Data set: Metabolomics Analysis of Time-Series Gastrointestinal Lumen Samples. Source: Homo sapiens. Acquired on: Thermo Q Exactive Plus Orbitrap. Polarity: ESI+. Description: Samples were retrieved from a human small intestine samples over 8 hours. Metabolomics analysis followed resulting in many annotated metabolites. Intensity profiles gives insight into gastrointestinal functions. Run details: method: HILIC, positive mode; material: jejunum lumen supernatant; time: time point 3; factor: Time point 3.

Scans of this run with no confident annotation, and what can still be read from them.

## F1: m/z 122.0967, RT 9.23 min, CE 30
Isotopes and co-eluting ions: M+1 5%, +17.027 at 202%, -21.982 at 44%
122.0968:100[C8H12N+ (precursor)] 81.0703:1[C6H9+ loss of C2H3N] 79.0544:1[C6H7+ loss of C2H5N]
ID: Composition C8H12N+; not identified further. Class: Pyridines and derivatives. A better scan would help confirm this. Confidence 0.98.

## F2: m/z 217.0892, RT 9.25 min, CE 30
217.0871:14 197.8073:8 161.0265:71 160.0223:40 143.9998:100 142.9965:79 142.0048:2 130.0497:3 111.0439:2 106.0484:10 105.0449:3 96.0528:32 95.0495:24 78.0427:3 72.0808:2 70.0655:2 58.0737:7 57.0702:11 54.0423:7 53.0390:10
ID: Reads as magnesium adduct ion (MgC4H16N3O4Na+). Confidence 0.55.

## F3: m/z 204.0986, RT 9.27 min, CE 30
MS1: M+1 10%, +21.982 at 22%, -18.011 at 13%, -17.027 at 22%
204.0985:4[C7H14N3O4+ (precursor)] 187.0719:81[C7H11N2O4+ loss of NH3] 186.0879:100[C7H12N3O3+ loss of H2O] 170.0457:4 169.0613:4 142.0502:4 141.0660:3 101.0713:9[C4H9N2O+] 84.0446:85[C4H6NO+] 83.0606:24[C4H7N2+] 76.0395:35[C2H6NO2+]
ID: [M+H]+ of C7H13N3O4; a weak lead is NC(=O)CCC(N)C(=O)NCC(=O)O or something close to it. Class: Carboxylic acids and derivatives. Confidence 0.64.
Ranked candidates for C7H13N3O4 [M+H]+: 0.64 NC(=O)CCC(N)C(=O)NCC(=O)O; 0.36 other

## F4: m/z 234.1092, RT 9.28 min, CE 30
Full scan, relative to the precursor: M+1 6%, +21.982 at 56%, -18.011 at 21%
234.1097:13[C8H16N3O5+ (precursor)] 217.0826:98[C8H13N2O5+ loss of NH3] 216.0987:53[C8H14N3O4+ loss of H2O] 200.0560:54 199.0719:29[C8H11N2O4+ loss of H2O + NH3] 188.1036:6[C7H14N3O3+ loss of CH2O2] 182.0456:12 176.0559:5[C6H10NO5+ loss of C2H6N2] 175.0719:38[C6H11N2O4+ loss of C2H5NO] 171.0768:21[C7H11N2O3+ loss of CH5NO2] 164.0344:4 158.0455:2 157.0613:25[C6H9N2O3+ loss of C2H7NO2] 154.0503:38[C7H8NO3+ loss of CH8N2O2] 143.0821:3 138.0554:3 136.0398:30[C7H6NO2+ loss of CH10N2O3] 133.0612:6[C4H9N2O3+] 130.0503:83[C5H8NO3+] 129.0662:6[C5H9N2O2+] 120.0659:47[C4H10NO3+] 102.0552:18[C4H8NO2+] 101.0712:5[C4H9N2O+] 88.0394:8[C3H6NO2+] 87.0555:100[C3H7N2O+] 84.0447:5[C4H6NO+] 74.0602:13[C3H8NO+] 70.0291:9[C3H4NO+] 56.0500:4
ID: [M+H]+ of C8H15N3O5; a weak lead is Asn-Thr, CC(O)C(NC(=O)C(N)CC(N)=O)C(=O)O or something close to it. Class: Carboxylic acids and derivatives. Confidence 0.55.
Ranked candidates for C8H15N3O5 [M+H]+: 0.55 Asn-Thr, CC(O)C(NC(=O)C(N)CC(N)=O)C(=O)O; 0.45 other

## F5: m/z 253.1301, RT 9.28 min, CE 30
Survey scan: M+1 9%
253.1303:25[C11H17N4O3+ (precursor)] 235.1197:74[C11H15N4O2+ loss of H2O] 156.0773:16[C6H10N3O2+ loss of C5H7NO] 138.0666:9[C6H8N3O+] 116.0711:13[C5H10NO2+] 110.0716:100[C5H8N3+] 70.0655:4[C4H8N+]
ID: [M+H]+ of C11H16N4O3; a weak lead is Histidylproline, NC(Cc1c[nH]cn1)C(=O)N1CCCC1C(=O)O or something close to it. Class: Carboxylic acids and derivatives. Confidence 0.54.
Ranked candidates for C11H16N4O3 [M+H]+: 0.54 Histidylproline, NC(Cc1c[nH]cn1)C(=O)N1CCCC1C(=O)O; 0.03 Pro-His, O=C(O)C(Cc1cnc[nH]1)NC(=O)C1CCCN1; 0.43 other

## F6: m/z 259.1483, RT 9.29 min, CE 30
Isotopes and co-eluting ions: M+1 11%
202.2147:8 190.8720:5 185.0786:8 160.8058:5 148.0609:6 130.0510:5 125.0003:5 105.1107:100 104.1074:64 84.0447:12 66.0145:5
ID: Low-mass fragments fit 104.1074 C5H14NO+, 84.0447 C4H6NO+.

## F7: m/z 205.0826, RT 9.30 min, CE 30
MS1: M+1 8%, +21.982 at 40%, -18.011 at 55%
205.0825:7[C7H13N2O5+ (precursor)] 188.0751:8 187.0719:89[C7H11N2O4+ loss of H2O] 170.0452:25[C7H8NO4+ loss of H2O + NH3] 169.0612:6[C7H9N2O3+ loss of 2 H2O] 159.0767:13[C6H11N2O3+ loss of CH2O2] 148.0605:10[C5H10NO4+ loss of C2H3NO] 145.0606:12[C5H9N2O3+ loss of C2H4O2] 142.0503:2 141.0662:9[C6H9N2O2+ loss of CH2O2 + H2O] 134.0650:2 133.0609:3 130.0502:10[C5H8NO3+ loss of C2H5NO2] 124.0396:26[C6H6NO2+ loss of CH7NO3] 113.0709:2 102.0552:13[C4H8NO2+] 99.0553:3 90.0552:26[C3H8NO2+] 88.0396:34[C3H6NO2+] 84.0446:100[C4H6NO+] 76.0395:45[C2H6NO2+]
ID: [M+H]+ of C7H12N2O5; a weak lead is NC(CCC(=O)O)C(=O)NCC(=O)O or something close to it. Class: Carboxylic acids and derivatives. Confidence 0.54.
Ranked candidates for C7H12N2O5 [M+H]+: 0.54 NC(CCC(=O)O)C(=O)NCC(=O)O; 0.09 glycyl-glutamate, NCC(=O)NC(CCC(=O)O)C(=O)O; 0.37 other

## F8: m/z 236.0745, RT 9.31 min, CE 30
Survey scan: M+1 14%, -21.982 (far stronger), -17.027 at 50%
219.0482:100[C12H11O2S+ loss of NH3] 177.0805:5 155.0374:5 141.0012:26[C6H5O2S+ loss of C6H9N] 108.0861:5
ID: Tentative composition C12H14NO2S+. Confidence 0.89.

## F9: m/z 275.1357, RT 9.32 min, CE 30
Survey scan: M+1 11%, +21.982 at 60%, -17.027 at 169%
204.0986:15[C7H14N3O4+ loss of C3H5NO] 187.0722:8[C7H11N2O4+ loss of C3H8N2O] 143.0818:23[C6H11N2O2+] 133.0611:100[C4H9N2O3+] 115.0869:36[C5H11N2O+] 87.0555:15[C3H7N2O+]
ID: [M+H]+ of C10H18N4O5; a weak lead is Ala-Ala-Asn, CC(N)C(=O)NC(C)C(=O)NC(CC(N)=O)C(=O)O or something close to it. Class: Polypeptides. Confidence 0.67.
Ranked candidates for C10H18N4O5 [M+H]+: 0.67 Ala-Ala-Asn, CC(N)C(=O)NC(C)C(=O)NC(CC(N)=O)C(=O)O; 0.33 other

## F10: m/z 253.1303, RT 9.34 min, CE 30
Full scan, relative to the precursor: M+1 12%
253.1300:18[C11H17N4O3+ (precursor)] 235.1196:63[C11H15N4O2+ loss of H2O] 156.0772:16[C6H10N3O2+ loss of C5H7NO] 138.0666:6[C6H8N3O+] 116.0709:12[C5H10NO2+] 110.0715:100[C5H8N3+] 70.0653:4[C4H8N+]
ID: [M+H]+ of C11H16N4O3; a weak lead is Histidylproline, NC(Cc1c[nH]cn1)C(=O)N1CCCC1C(=O)O or something close to it. Class: Carboxylic acids and derivatives. Confidence 0.54.
Ranked candidates for C11H16N4O3 [M+H]+: 0.54 Histidylproline, NC(Cc1c[nH]cn1)C(=O)N1CCCC1C(=O)O; 0.03 Pro-His, O=C(O)C(Cc1cnc[nH]1)NC(=O)C1CCCN1; 0.43 other

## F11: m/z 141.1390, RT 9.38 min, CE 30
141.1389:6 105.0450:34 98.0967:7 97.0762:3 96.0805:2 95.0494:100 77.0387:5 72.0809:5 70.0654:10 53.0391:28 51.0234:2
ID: C8H17N2+; most likely C8H16N2 as [M+H]+. No structure assigned. Much of the strong signal is not assigned to this ion. The spectrum may be mixed.

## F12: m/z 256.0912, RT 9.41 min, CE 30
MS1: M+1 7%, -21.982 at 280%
256.0910:100[C8H15N3NaO5+ (precursor)] 239.0644:23[C8H12N2NaO5+ loss of NH3] 238.0807:1 222.0378:1 212.0647:14[C6H11N3NaO4+ loss of C2H4O] 199.1026:1 195.0385:3[C6H8N2NaO4+ loss of C2H7NO] 167.0795:1 166.0119:1[C5H5NNaO4+ loss of C3H10N2O] 157.0808:1 156.0774:1 155.0431:30[C4H8N2NaO3+] 142.0479:6[C4H9NNaO3+] 138.0170:1[C4H5NNaO3+] 96.0421:4[C3H7NNaO+]
ID: [M+Na]+ of C8H15N3O5; a weak lead is Thr-Asn, CC(O)C(N)C(=O)NC(CC(N)=O)C(=O)O or something close to it. Class: Carboxylic acids and derivatives. Confidence 0.55.
Ranked candidates for C8H15N3O5 [M+Na]+: 0.55 Thr-Asn, CC(O)C(N)C(=O)NC(CC(N)=O)C(=O)O; 0.45 other

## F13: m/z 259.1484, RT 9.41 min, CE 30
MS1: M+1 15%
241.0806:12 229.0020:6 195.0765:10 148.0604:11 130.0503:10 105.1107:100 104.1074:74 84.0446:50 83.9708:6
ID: Low-mass fragments fit 104.1074 C5H14NO+, 84.0446 C4H6NO+.

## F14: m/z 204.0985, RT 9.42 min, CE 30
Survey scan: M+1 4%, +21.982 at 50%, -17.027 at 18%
204.0988:14[C7H14N3O4+ (precursor)] 187.0719:44[C7H11N2O4+ loss of NH3] 186.0884:13[C7H12N3O3+ loss of H2O] 170.0452:100 169.0607:15[C7H9N2O3+ loss of H2O + NH3] 152.0354:4 147.0770:26[C5H11N2O3+ loss of C2H3NO] 141.0672:6 133.0614:11[C4H9N2O3+ loss of C3H5NO] 130.0503:97[C5H8NO3+ loss of C2H6N2O] 129.0662:3 124.0397:2 101.0712:4 84.0446:19[C4H6NO+] 76.9870:2 76.0397:2 75.0555:28[C2H7N2O+]
ID: Composition C7H14N3O4+; not identified further. Class: Carboxylic acids and derivatives. Confidence 1.00.

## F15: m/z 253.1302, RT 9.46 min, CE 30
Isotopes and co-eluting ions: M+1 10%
253.1301:35[C11H17N4O3+ (precursor)] 235.1197:88[C11H15N4O2+ loss of H2O] 207.1238:3 189.0872:4 156.0772:63[C6H10N3O2+ loss of C5H7NO] 138.0667:7[C6H8N3O+] 116.0710:12[C5H10NO2+] 110.0716:100[C5H8N3+] 70.0653:25[C4H8N+]
ID: [M+H]+ of C11H16N4O3; probably Pro-His, O=C(O)C(Cc1cnc[nH]1)NC(=O)C1CCCN1 or a near isomer. Class: Carboxylic acids and derivatives. Confidence 0.75.
Ranked candidates for C11H16N4O3 [M+H]+: 0.75 Pro-His, O=C(O)C(Cc1cnc[nH]1)NC(=O)C1CCCN1; 0.25 other
